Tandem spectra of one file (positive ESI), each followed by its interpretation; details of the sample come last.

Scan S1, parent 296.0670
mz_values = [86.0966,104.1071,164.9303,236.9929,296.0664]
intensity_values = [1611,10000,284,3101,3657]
annotation = ["C5H12N+","C5H14NO+ choline","","C5H11KO6P+ loss of C3H9N","precursor"]
ID: [M+K]+ of C8H20NO6P, probably Glycero-3-phosphocholine, C[N+](C)(C)CCOP(=O)([O-])OCC(O)CO. Likely class: Glycerophospholipids. Elutes at 39 s.
Possible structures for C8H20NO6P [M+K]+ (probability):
  0.87 Glycero-3-phosphocholine, C[N+](C)(C)CCOP(=O)([O-])OCC(O)CO
  0.13 other

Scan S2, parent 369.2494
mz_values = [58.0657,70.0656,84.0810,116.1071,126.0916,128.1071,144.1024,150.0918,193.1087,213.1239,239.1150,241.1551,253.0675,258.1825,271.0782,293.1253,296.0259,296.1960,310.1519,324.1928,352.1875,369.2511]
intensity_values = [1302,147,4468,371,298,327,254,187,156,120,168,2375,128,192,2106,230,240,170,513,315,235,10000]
annotation = ["C3H8N+","","C5H10N+","C6H14NO+","C7H12NO+","C7H14NO+","C7H14NO2+","C9H12NO+","","","","C12H21N2O3+","","C12H24N3O3+","","","","","","C16H26N3O4+ loss of C2H7N","","precursor"]
ID: Best ion formula, uncertain: C18H33N4O4+. Elutes at 40 s.

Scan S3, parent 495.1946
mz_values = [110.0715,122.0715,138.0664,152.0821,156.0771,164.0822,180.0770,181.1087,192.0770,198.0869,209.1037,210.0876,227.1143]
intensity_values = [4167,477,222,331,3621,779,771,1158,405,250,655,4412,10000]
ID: Formula candidates: C18H31N4O12+ (95% of fragment height). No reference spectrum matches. Elutes at 42 s.

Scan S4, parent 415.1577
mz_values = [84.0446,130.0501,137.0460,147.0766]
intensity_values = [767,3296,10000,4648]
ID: No confident formula. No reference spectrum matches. Elutes at 43 s.

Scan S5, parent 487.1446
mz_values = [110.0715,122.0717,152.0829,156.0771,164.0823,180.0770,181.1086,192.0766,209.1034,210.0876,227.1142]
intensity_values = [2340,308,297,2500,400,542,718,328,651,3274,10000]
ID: No confident formula. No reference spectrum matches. Elutes at 48 s.

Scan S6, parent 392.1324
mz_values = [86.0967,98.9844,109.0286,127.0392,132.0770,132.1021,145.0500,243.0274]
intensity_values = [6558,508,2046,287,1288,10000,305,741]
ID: Formula candidates: C17H23NNaO8+ (81% of fragment height). If right, neutral C17H23NO8, [M+Na]+. Under C17H23NNaO8+: fragments: 243.0274 C11H8NaO5+, 132.1021 C6H14NO2+, 109.0286 C6H5O2+, 86.0967 C5H12N+. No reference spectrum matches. Elutes at 48 s.

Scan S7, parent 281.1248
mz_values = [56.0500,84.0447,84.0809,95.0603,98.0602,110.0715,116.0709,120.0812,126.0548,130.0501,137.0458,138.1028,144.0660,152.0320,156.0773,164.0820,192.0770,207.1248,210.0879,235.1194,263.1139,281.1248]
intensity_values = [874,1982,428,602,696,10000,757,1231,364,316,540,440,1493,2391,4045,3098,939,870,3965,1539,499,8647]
annotation = ["C3H6N+","C4H6NO+","C5H10N+","C5H7N2+","C5H8NO+","C5H8N3+","C5H10NO2+","C8H10N+","","","C5H5N4O+","C7H12N3+","C6H10NO3+","","C6H10N3O2+","C8H10N3O+","C9H10N3O2+ loss of C3H7NO2","C10H15N4O+ loss of C2H2O3","C9H12N3O3+ loss of C3H5NO","C11H15N4O2+ loss of CH2O2","C12H15N4O3+ loss of H2O","precursor"]
ID: Tentatively CC(NCCC(=O)NC(Cc1cnc[nH]1)C(=O)O)C(=O)O (C12H18N4O5, [M+H-H2O]+). Elutes at 51 s.
Possible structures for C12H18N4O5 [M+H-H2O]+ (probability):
  0.63 CC(NCCC(=O)NC(Cc1cnc[nH]1)C(=O)O)C(=O)O
  0.03 CC(O)C(=O)NCCC(=O)NC(Cc1cnc[nH]1)C(=O)O (in silico)
  0.34 other

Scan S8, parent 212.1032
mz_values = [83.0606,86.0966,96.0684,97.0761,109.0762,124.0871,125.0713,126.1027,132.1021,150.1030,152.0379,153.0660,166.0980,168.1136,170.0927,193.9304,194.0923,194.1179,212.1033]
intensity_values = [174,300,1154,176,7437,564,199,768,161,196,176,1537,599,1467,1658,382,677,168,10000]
annotation = ["","C5H12N+","","","C6H9N2+","C6H10N3+ loss of C3H4O3","","C6H12N3+ loss of C3H2O3","","","","C7H9N2O2+ loss of C2H5NO","C8H12N3O+ loss of CH2O2","C8H14N3O+ loss of CO2","C7H12N3O2+ loss of C2H2O","","C9H12N3O2+ loss of H2O","","precursor"]
ID: Likely N-Acetyl-3-methylhistidine, CC(=O)NC(Cc1cncn1C)C(=O)O or a close isomer (C9H13N3O3, [M+H]+). Likely class: Carboxylic acids and derivatives. Elutes at 51 s.
Possible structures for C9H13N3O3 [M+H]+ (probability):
  0.49 N-Acetyl-3-methylhistidine, CC(=O)NC(Cc1cncn1C)C(=O)O
  0.07 N-Acetyl-1-methyl-histidine, CC(=O)NC(Cc1cn(C)cn1)C(=O)O
  0.44 other

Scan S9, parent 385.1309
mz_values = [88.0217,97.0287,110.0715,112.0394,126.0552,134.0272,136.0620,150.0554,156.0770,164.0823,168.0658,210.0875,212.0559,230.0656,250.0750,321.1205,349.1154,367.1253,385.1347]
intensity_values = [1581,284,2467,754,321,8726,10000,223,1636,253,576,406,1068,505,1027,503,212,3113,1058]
annotation = ["C3H6NS+","","C5H8N3+","C5H6NO2+","","C4H8NO2S+","C5H6N5+","","C6H10N3O2+","","C8H10NO3+","C9H12N3O3+","C9H10NO5+","","C9H16NO5S+","C14H17N4O5+ loss of H4N2S","","",""]
ID: Tentatively S-adenosylhomocysteine, Nc1ncnc2c1ncn2C1OC(CSCCC(N)C(=O)O)C(O)C1O (C14H20N6O5S, [M+H]+). This scan alone may not settle the call. Elutes at 52 s.
Possible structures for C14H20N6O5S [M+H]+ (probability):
  0.52 S-adenosylhomocysteine, Nc1ncnc2c1ncn2C1OC(CSCCC(N)C(=O)O)C(O)C1O
  0.48 other

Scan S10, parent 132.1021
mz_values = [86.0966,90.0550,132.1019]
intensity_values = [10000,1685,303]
annotation = ["C5H12N+ loss of CH2O2","C3H8NO2+ loss of C3H6","precursor"]
ID: Tentatively Leucine, CC(C)CC(N)C(=O)O or a related isomer (C6H13NO2, [M+H]+). Likely class: Carboxylic acids and derivatives. Elutes at 52 s.
Possible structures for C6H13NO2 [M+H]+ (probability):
  0.55 Leucine, CC(C)CC(N)C(=O)O
  0.06 Isoleucine, CCC(C)C(N)C(=O)O
  0.39 other

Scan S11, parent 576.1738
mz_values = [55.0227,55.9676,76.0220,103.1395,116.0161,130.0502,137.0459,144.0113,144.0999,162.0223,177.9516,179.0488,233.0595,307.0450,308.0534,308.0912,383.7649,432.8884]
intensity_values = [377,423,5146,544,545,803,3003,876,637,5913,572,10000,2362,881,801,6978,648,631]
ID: No confident formula. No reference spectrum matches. Elutes at 53 s.

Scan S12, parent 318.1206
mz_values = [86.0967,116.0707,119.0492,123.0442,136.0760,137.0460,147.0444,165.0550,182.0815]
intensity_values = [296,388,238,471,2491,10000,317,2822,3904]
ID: No confident formula. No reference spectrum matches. Elutes at 54 s.

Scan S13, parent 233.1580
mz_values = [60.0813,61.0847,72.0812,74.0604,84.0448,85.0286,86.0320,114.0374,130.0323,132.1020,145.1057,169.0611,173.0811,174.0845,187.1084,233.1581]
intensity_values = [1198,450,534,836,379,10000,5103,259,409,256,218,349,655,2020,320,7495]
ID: The ion is C11H22NO4+. Likely class: Fatty Acyls. What was isolated is the M+1 isotope of that ion. Elutes at 56 s.

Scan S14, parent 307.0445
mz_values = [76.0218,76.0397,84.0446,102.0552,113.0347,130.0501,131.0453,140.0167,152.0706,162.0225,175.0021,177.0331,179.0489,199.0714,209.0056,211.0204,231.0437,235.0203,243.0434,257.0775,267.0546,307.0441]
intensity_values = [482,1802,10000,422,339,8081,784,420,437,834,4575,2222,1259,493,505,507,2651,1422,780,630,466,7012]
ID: Precursor loses C5H8O4 to 175.0021. Formula candidates: C8H12N4O7P+ (64% of fragment height). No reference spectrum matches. Elutes at 56 s.

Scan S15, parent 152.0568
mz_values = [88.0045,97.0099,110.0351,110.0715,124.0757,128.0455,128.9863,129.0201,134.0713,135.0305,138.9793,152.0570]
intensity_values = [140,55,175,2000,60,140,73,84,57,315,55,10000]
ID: The ion is C5H6N5O+. Elutes at 65 s.

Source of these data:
Acquired on: Q Exactive
Sample: material: Beef; extract: methanol-water 1:1; method: reverse phase C18, positive ESI, Q Exactive
Dataset: Burger ingredients common human diet
Tags: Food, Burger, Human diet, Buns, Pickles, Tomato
